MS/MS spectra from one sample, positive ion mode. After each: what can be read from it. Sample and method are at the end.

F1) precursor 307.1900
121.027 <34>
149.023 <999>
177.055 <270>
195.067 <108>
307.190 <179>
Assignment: [M+H]+ of C18H26O4; a weak lead is 2-O-(3-methylbutyl) 1-O-pentyl benzene-1,2-dicarboxylate, CCCCCOC(=O)c1ccccc1C(=O)OCCC(C)C or something close to it. Likely class: Benzene and substituted derivatives. Retention 99 s.

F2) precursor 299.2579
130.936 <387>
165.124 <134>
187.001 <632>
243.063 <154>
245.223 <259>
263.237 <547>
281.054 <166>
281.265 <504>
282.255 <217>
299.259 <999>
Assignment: Ion formula C18H35O3+; adduct and structure open. A better scan would help confirm this. Retention 81 s.

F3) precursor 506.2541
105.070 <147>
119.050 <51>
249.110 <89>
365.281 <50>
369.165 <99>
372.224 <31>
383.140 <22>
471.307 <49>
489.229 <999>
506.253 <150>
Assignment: Formula candidates: C22H40N3O8S+, score 0.61. Small ions: 105.070 C8H9+. Retention 91 s.

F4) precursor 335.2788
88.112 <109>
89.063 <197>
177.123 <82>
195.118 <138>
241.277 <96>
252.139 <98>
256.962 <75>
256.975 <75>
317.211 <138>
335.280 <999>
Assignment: Ion formula probably C18H39O5+. A better scan would help confirm this. Retention 77 s.

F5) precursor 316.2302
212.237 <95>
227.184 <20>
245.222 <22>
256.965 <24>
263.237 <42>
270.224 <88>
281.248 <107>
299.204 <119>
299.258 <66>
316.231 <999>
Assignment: [M+H]+ of C17H33NO2S; a weak lead is 2-tridecyl-1,3-thiazolidine-4-carboxylic acid, CCCCCCCCCCCCCC1NC(C(=O)O)CS1 or something close to it. Retention 79 s.
Structure candidates for C17H33NO2S [M+H]+, most likely first: 2-tridecyl-1,3-thiazolidine-4-carboxylic acid, CCCCCCCCCCCCCC1NC(C(=O)O)CS1: 58%; 2-dodecyl-1,3-thiazinane-4-carboxylic acid, CCCCCCCCCCCCC1NC(C(=O)O)CCS1: 4%; something else: 38%

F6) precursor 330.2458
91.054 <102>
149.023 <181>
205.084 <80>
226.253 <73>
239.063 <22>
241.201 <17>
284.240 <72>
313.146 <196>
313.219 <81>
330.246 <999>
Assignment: Likely formula C18H35NO2S ([M+H]+, ion C18H36NO2S+). Retention 90 s.

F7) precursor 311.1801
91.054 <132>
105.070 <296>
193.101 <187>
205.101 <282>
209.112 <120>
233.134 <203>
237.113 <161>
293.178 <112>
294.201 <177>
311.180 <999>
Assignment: Ion formula probably C24H23+. Retention 87 s.

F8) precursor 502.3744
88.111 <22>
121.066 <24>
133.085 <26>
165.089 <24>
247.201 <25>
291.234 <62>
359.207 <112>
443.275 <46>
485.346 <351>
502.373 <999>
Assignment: Likely formula C27H48O7 ([M+NH4]+, ion C27H52NO7+). Likely class: Benzene and substituted derivatives. Retention 95 s.
Structure candidates for C27H48O7 [M+NH4]+, most likely first: CCCCCCC(C)(C)c1ccc(OCCOCCOCCOCCOCCOCCO)cc1: 13%; CCCCCCCCCc1ccc(OCCOCCOCCOCCOCCOCCO)cc1: 12%; something else: 75%

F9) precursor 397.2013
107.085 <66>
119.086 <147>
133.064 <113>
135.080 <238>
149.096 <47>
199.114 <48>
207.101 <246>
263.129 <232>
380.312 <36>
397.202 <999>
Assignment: Ion formula probably C24H29O5+. Retention 75 s.
Structure candidates for C24H30O6 [M+H-H2O]+, most likely first: Dimethyldibenzylidene sorbitol, Cc1ccc(C2OC3COC(c4ccc(C)c(C)c4)OC3C(C(O)CO)O2)cc1C: 10%; Cc1cc(C)cc(C2OC3COC(c4cc(C)cc(C)c4)OC3C(C(O)CO)O2)c1: 3%; something else: 87%

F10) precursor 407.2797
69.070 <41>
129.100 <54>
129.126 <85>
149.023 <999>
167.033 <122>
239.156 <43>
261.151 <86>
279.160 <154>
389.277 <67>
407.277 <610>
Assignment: Likely formula C24H38O5 ([M+H]+, ion C24H39O5+). Likely class: Benzene and substituted derivatives. Retention 105 s.
Structure candidates for C24H38O5 [M+H]+, most likely first: CCCCC(CC)COC(=O)c1ccccc1C(=O)OCC(CC)CC(O)CC: 5%; CCCCCCCCOC(=O)c1ccccc1C(=O)OCCCCCCCCO (in silico): 5%; something else: 90%

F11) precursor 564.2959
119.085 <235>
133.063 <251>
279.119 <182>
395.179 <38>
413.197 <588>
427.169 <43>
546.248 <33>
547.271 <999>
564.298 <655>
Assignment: No annotation. Retention 83 s.

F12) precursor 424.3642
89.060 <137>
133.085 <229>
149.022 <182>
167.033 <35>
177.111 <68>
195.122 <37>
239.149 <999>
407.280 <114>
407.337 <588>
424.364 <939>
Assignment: [M+NH4]+ of C22H46O6; probably Laureth-5, CCCCCCCCCCCCOCCOCCOCCOCCOCCO or a near isomer. Likely class: Organooxygen compounds. Retention 102 s.
Structure candidates for C22H46O6 [M+NH4]+, most likely first: Laureth-5, CCCCCCCCCCCCOCCOCCOCCOCCOCCO: 77%; CCCCCCCCCCC(C)OCCOCCOCCOCCOCCO: 4%; something else: 19%

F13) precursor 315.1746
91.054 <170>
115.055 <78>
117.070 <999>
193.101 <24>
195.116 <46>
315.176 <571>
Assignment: Ion formula probably C23H23O+. Retention 89 s.

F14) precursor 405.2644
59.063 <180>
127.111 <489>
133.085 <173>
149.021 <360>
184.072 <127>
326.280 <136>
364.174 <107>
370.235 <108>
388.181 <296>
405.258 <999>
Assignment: No confident match or formula. Retention 105 s.

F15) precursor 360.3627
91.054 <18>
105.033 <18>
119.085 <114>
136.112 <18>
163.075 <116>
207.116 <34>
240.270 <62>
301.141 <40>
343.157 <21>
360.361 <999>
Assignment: Ion formula probably C25H46N+. Retention 92 s.

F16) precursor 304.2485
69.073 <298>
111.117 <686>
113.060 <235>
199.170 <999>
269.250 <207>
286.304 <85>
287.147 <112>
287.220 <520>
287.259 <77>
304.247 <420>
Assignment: Small ions: 111.117 C8H15+. Retention 97 s.

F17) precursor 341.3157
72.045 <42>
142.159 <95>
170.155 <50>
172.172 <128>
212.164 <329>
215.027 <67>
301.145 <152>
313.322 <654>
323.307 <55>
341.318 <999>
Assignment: Formula candidates: C20H41N2O2+, score 0.58. The first would be C20H40N2O2 as [M+H]+. Small ions: 142.159 C9H20N+, 72.045 C3H6NO+. Retention 90 s.

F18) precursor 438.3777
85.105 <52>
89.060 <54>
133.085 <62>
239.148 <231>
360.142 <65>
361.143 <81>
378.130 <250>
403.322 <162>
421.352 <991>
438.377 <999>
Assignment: Losses from the precursor: NH3 to 421.352. Small ions: 89.060 C4H9O2+. Retention 105 s.

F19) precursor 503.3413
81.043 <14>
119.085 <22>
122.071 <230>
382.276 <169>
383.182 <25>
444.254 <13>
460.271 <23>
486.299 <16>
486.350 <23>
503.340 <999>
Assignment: Ion formula probably C28H47N4O2S+. A better scan would help confirm this. Retention 103 s.
Structure candidates for C28H47N4O2S [M]+, most likely first: CCCCCCCCCCCCCCCC(=O)OCCc1sc[n+](Cc2cnc(C)nc2N)c1C (in silico): 9%; CCCCCCCCCCCCCCCC(=O)Nc1nc(C)ncc1C[n+]1csc(CCO)c1C (in silico): 3%; something else: 88%

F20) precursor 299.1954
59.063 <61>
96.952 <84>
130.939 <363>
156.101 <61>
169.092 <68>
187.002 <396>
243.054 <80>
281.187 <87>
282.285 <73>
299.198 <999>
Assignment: Not annotated. Retention 102 s.

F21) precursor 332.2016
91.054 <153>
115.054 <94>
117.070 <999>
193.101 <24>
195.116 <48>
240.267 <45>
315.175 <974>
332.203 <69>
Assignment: Ion formula probably C23H26NO+. Retention 92 s.

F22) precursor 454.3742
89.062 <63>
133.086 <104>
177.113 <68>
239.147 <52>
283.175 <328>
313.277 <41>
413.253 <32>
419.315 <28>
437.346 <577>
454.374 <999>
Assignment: Likely formula C23H48O7 ([M+NH4]+, ion C23H52NO7+). Likely class: Organooxygen compounds. A better scan would help confirm this. Retention 85 s.
Structure candidates for C23H48O7 [M+NH4]+, most likely first: CCCCCCCCCCCOCCOCCOCCOCCOCCOCCO: 36%; something else: 64%

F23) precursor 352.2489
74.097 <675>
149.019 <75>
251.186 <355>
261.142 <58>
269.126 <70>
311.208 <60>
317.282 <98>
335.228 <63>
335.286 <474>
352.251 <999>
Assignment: Small ions: 74.097 C4H12N+. Retention 87 s.

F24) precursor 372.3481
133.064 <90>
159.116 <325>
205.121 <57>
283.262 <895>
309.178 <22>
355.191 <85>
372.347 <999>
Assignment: [M]+ of C22H46NO3; probably 2-hexadecanoyloxyethyl-(2-hydroxyethyl)-dimethylazanium, CCCCCCCCCCCCCCCC(=O)OCC[N+](C)(C)CCO or a near isomer. Retention 92 s.
Structure candidates for C22H46NO3 [M]+, most likely first: 2-hexadecanoyloxyethyl-(2-hydroxyethyl)-dimethylazanium, CCCCCCCCCCCCCCCC(=O)OCC[N+](C)(C)CCO: 71%; something else: 29%

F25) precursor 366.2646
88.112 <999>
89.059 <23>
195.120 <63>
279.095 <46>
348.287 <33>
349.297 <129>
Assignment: Formula candidates: C21H36NO4+, score 0.71. Small ions: 88.112 C5H14N+. Retention 85 s.

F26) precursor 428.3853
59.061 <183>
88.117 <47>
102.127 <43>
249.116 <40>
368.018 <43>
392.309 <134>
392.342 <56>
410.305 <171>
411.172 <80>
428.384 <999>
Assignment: Small ions: 102.127 C6H16N+, 59.061 C2H7N2+. Retention 77 s.

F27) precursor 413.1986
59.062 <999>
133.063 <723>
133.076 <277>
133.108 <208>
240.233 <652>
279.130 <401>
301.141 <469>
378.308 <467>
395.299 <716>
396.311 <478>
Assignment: Small ions: 133.076 C8H9N2+. Retention 77 s.

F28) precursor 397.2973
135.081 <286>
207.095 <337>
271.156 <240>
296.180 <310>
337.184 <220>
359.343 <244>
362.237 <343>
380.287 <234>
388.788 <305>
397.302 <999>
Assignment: Small ions: 135.081 C9H11O+. Retention 92 s.

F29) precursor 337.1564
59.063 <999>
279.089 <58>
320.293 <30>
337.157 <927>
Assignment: Ion formula probably C23H22NaO+. Another ion of the same compound would help confirm this. Retention 95 s.

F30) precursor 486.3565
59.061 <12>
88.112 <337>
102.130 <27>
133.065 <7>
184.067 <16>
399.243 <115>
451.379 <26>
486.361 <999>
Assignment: Formula candidates: C30H48NO4+, score 0.08. Small ions: 88.112 C5H14N+. Retention 75 s.

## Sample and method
Organism or sample type: Homo sapiens
Study design: Huh-7 (HuH-7 Lok) hepatoma cells with stable overexpression or shRNA knockdown of NAFLD-associated genes (GCKR, PPP1R3B, TM6SF2) were lipid-starved and loaded with oleic acid. Untargeted lipidomics compares each modified line with its vector or non-targeting control.
Method: positive mode QTOF lipidomics
Medium: delipidated serum DMEM
Time: 24 h
Material: cultured hepatoma cells
Genotype: PPP1R3B overexpression
Strain: HuH-7 Lok
Treatment: oleic acid 200 uM
Title: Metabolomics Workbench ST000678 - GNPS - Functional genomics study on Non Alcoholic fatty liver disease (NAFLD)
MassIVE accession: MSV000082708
